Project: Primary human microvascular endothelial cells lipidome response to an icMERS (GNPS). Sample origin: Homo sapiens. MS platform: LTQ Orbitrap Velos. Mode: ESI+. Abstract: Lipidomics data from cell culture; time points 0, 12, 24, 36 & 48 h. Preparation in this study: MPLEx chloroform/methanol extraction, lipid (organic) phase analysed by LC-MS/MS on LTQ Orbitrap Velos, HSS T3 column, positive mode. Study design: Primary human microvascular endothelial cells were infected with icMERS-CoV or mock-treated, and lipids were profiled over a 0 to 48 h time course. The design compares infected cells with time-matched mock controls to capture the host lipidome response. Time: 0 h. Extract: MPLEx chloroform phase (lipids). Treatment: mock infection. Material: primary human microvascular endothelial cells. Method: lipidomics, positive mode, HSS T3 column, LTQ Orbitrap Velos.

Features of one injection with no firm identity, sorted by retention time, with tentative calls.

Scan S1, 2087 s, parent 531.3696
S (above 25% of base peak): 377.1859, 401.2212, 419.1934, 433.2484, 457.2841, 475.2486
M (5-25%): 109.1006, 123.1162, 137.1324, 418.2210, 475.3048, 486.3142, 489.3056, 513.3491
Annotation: Small ions: 137.1324 C10H17+, 123.1162 C9H15+, 109.1006 C8H13+.

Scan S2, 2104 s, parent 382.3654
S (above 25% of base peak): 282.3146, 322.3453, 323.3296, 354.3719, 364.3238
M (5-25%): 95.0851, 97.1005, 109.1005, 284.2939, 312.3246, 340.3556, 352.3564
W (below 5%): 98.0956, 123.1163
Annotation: Small ions: 109.1005 C8H13+, 97.1005 C7H13+, 95.0851 C7H11+.

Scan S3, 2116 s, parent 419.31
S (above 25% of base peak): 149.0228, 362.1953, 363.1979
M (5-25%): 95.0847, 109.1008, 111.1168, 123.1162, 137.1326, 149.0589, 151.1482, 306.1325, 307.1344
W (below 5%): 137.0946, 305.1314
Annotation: Small ions: 123.1162 C9H15+, 111.1168 C8H15+, 109.1008 C8H13+, 95.0847 C7H11+.

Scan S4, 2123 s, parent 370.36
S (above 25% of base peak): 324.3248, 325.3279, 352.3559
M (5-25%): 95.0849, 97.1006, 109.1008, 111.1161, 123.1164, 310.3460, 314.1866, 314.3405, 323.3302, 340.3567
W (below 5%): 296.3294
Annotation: Small ions: 123.1164 C9H15+, 111.1161 C8H15+, 109.1008 C8H13+, 97.1006 C7H13+, 95.0849 C7H11+.

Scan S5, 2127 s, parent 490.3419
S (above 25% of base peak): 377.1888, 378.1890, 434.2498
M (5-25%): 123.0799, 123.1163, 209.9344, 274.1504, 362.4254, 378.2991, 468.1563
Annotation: Small ions: 123.1163 C9H15+, 123.0799 C8H11O+.

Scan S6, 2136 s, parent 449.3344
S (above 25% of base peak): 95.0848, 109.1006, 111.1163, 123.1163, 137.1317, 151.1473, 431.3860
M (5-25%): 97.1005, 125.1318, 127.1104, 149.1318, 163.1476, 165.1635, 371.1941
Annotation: Small ions: 165.1635 C12H21+, 163.1476 C12H19+, 151.1473 C11H19+, 149.1318 C11H17+, 137.1317 C10H17+, 125.1318 C9H17+, 123.1163 C9H15+, 111.1163 C8H15+, 109.1006 C8H13+, 97.1005 C7H13+, 95.0848 C7H11+.

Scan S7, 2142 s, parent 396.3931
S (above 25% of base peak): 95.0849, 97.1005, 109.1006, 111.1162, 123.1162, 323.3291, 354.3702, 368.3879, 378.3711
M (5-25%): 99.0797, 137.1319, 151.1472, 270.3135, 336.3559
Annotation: Small ions: 151.1472 C11H19+, 137.1319 C10H17+, 123.1162 C9H15+, 111.1162 C8H15+, 109.1006 C8H13+, 99.0797 C6H11O+, 97.1005 C7H13+, 95.0849 C7H11+.

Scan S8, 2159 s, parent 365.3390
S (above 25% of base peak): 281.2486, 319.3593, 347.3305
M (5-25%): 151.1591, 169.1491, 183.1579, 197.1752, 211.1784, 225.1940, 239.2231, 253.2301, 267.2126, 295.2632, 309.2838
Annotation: No annotation.

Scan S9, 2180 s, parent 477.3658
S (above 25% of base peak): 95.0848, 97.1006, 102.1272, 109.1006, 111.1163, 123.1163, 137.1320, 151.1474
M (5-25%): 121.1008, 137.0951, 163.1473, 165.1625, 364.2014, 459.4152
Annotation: Small ions: 165.1625 C12H21+, 163.1473 C12H19+, 151.1474 C11H19+, 137.1320 C10H17+, 123.1163 C9H15+, 121.1008 C9H13+, 111.1163 C8H15+, 109.1006 C8H13+, 102.1272 C6H16N+, 97.1006 C7H13+, 95.0848 C7H11+.

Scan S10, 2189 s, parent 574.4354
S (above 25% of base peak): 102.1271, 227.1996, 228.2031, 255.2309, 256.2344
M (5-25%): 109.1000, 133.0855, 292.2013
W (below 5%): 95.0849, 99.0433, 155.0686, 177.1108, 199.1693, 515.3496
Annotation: Small ions: 133.0855 C6H13O3+, 102.1271 C6H16N+.

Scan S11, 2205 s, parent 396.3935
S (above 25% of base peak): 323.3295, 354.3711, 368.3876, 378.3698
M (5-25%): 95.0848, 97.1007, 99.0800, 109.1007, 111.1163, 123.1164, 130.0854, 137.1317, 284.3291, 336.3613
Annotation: Small ions: 137.1317 C10H17+, 130.0854 C6H12NO2+, 123.1164 C9H15+, 111.1163 C8H15+, 109.1007 C8H13+, 99.0800 C6H11O+, 97.1007 C7H13+, 95.0848 C7H11+.

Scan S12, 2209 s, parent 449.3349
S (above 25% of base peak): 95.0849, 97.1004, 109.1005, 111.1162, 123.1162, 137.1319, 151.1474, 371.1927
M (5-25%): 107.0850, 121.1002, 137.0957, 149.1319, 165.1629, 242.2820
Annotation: Small ions: 165.1629 C12H21+, 151.1474 C11H19+, 149.1319 C11H17+, 137.1319 C10H17+, 137.0957 C9H13O+, 123.1162 C9H15+, 121.1002 C9H13+, 111.1162 C8H15+, 109.1005 C8H13+, 107.0850 C8H11+, 97.1004 C7H13+, 95.0849 C7H11+.

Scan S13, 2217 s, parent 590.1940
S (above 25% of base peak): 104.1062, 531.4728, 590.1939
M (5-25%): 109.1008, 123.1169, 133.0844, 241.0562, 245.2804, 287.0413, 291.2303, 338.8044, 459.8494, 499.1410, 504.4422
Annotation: Small ions: 123.1169 C9H15+, 109.1008 C8H13+, 104.1062 C5H14NO+. Possible markers: 104.1062 (choline).

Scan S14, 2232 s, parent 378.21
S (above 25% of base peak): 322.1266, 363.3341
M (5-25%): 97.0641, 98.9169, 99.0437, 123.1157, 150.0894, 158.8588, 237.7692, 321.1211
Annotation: Small ions: 123.1157 C9H15+, 99.0437 C5H7O2+, 97.0641 C6H9O+.

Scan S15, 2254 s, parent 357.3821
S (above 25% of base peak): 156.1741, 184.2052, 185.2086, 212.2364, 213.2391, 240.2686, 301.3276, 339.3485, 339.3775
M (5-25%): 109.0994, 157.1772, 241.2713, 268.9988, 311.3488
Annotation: Small ions: 156.1741 C10H22N+.

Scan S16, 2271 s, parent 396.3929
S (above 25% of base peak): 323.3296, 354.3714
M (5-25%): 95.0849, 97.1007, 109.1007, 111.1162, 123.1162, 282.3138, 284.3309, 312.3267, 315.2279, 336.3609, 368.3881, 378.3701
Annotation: Small ions: 123.1162 C9H15+, 111.1162 C8H15+, 109.1007 C8H13+, 97.1007 C7H13+, 95.0849 C7H11+.

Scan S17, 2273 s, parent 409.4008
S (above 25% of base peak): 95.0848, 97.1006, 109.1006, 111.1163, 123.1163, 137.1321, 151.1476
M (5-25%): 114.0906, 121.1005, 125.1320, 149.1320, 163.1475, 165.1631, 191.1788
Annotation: Small ions: 165.1631 C12H21+, 163.1475 C12H19+, 151.1476 C11H19+, 149.1320 C11H17+, 137.1321 C10H17+, 125.1320 C9H17+, 123.1163 C9H15+, 121.1005 C9H13+, 114.0906 C6H12NO+, 111.1163 C8H15+, 109.1006 C8H13+, 97.1006 C7H13+, 95.0848 C7H11+.

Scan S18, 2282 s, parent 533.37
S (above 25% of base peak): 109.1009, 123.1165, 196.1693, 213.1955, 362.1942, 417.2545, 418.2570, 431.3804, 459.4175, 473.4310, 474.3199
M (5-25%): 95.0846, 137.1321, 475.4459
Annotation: Small ions: 137.1321 C10H17+, 123.1165 C9H15+, 109.1009 C8H13+, 95.0846 C7H11+.

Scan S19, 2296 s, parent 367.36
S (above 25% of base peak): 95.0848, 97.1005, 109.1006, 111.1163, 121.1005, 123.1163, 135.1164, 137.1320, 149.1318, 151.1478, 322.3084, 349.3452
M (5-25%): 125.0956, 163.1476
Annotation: Small ions: 163.1476 C12H19+, 151.1478 C11H19+, 149.1318 C11H17+, 137.1320 C10H17+, 135.1164 C10H15+, 125.0956 C8H13O+, 123.1163 C9H15+, 121.1005 C9H13+, 111.1163 C8H15+, 109.1006 C8H13+, 97.1005 C7H13+, 95.0848 C7H11+.

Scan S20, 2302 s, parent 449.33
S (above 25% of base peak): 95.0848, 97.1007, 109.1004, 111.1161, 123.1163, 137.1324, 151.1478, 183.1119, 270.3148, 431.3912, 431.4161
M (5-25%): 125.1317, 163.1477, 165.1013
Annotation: Small ions: 165.1013 C9H13N2O+, 163.1477 C12H19+, 151.1478 C11H19+, 137.1324 C10H17+, 125.1317 C9H17+, 123.1163 C9H15+, 111.1161 C8H15+, 109.1004 C8H13+, 97.1007 C7H13+, 95.0848 C7H11+.

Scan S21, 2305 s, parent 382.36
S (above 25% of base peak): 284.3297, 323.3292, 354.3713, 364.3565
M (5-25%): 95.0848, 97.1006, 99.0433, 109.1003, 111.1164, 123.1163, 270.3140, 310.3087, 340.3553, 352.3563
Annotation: Small ions: 123.1163 C9H15+, 111.1164 C8H15+, 109.1003 C8H13+, 97.1006 C7H13+, 95.0848 C7H11+.

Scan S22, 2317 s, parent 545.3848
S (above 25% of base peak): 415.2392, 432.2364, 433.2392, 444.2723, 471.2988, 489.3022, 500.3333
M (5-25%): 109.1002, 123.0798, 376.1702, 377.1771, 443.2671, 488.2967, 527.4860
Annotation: Small ions: 123.0798 C8H11O+, 109.1002 C8H13+.

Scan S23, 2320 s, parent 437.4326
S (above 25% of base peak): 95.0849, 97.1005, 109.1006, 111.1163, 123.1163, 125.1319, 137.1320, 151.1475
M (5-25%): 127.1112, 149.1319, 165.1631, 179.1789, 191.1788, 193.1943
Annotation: Small ions: 165.1631 C12H21+, 151.1475 C11H19+, 149.1319 C11H17+, 137.1320 C10H17+, 127.1112 C8H15O+, 125.1319 C9H17+, 123.1163 C9H15+, 111.1163 C8H15+, 109.1006 C8H13+, 97.1005 C7H13+, 95.0849 C7H11+.

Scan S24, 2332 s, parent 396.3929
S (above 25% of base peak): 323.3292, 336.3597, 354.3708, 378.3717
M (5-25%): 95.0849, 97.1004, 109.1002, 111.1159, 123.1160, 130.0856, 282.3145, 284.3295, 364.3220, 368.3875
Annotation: Small ions: 130.0856 C6H12NO2+, 123.1160 C9H15+, 111.1159 C8H15+, 109.1002 C8H13+, 97.1004 C7H13+, 95.0849 C7H11+.

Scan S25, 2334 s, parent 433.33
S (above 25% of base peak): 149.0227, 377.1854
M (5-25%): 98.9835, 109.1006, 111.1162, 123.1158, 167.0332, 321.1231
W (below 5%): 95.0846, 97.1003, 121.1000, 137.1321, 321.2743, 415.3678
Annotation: Small ions: 123.1158 C9H15+, 111.1162 C8H15+, 109.1006 C8H13+.

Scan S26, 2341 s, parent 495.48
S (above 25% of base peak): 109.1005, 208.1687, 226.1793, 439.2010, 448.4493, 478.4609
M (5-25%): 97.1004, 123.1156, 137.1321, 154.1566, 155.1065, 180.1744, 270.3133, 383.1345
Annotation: Small ions: 155.1065 C9H15O2+, 137.1321 C10H17+, 123.1156 C9H15+, 109.1005 C8H13+, 97.1004 C7H13+.

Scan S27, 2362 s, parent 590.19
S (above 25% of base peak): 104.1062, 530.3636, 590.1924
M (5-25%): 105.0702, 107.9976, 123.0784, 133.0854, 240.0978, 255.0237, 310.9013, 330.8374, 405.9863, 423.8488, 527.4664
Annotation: Small ions: 133.0854 C6H13O3+, 104.1062 C5H14NO+. Possible markers: 133.0854 (polyethylene glycol unit), 104.1062 (choline).

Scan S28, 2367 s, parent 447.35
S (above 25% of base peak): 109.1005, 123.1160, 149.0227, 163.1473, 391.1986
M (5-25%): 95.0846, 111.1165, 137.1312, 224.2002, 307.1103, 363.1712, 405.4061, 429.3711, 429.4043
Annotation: Small ions: 163.1473 C12H19+, 137.1312 C10H17+, 123.1160 C9H15+, 111.1165 C8H15+, 109.1005 C8H13+, 95.0846 C7H11+.

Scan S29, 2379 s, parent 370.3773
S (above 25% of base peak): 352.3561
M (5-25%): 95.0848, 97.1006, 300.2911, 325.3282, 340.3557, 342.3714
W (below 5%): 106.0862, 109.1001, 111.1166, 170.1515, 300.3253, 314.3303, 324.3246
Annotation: Small ions: 97.1006 C7H13+, 95.0848 C7H11+.
